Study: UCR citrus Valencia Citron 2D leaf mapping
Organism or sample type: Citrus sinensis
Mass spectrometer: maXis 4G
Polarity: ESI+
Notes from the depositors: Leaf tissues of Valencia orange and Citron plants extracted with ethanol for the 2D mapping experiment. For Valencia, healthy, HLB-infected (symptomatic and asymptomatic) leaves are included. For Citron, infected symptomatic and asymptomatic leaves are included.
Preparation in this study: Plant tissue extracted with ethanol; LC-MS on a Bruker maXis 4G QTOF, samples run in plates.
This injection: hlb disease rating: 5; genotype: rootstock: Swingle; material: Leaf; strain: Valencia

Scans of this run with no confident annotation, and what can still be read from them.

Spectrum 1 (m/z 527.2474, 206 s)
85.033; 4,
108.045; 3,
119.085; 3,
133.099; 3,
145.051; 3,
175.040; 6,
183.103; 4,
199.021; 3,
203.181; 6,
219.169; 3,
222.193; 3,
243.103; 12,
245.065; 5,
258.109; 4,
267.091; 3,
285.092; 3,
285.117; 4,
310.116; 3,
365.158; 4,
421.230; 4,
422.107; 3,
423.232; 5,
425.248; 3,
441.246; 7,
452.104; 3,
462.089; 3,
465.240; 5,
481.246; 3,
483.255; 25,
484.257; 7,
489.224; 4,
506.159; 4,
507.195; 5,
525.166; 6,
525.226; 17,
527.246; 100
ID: Ion formula probably C24H40NaO11+.

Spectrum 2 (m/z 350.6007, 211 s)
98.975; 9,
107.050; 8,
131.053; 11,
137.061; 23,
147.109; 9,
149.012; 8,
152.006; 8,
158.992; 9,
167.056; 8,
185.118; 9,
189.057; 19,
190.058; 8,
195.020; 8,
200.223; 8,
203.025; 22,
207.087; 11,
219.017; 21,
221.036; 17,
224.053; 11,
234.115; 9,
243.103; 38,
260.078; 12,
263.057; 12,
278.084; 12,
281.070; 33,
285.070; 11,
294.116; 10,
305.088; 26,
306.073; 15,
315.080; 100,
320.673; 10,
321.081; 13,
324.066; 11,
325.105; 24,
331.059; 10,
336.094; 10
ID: No confident formula. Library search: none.

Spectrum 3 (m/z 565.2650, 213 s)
119.084; 8,
153.055; 12 C8H9O3+,
159.118; 8 C12H15+,
167.072; 25,
197.135; 6,
205.093; 7,
207.064; 9,
207.105; 8,
219.097; 8,
327.194; 7,
339.200; 11,
357.205; 16,
358.216; 6,
381.202; 14,
395.243; 7 C22H35O6+,
397.240; 10,
399.217; 12 C24H31O5+,
417.231; 8,
423.218; 14 C26H31O5+,
425.233; 8 C26H33O5+,
427.211; 21 C25H31O6+,
441.229; 40 C26H33O6+,
442.233; 10,
445.227; 47,
446.229; 7,
459.237; 100 C26H35O7+,
460.243; 19,
469.222; 37 C27H33O7+ (loss of C2H8O4),
470.224; 14,
487.168; 7,
487.235; 43 C27H35O8+ (loss of C2H6O3),
488.234; 16,
505.250; 14,
548.268; 8,
563.142; 11,
565.263; 69 C29H41O11+ precursor
ID: Ion formula probably C29H41O11+. Estimated probability 0.81.
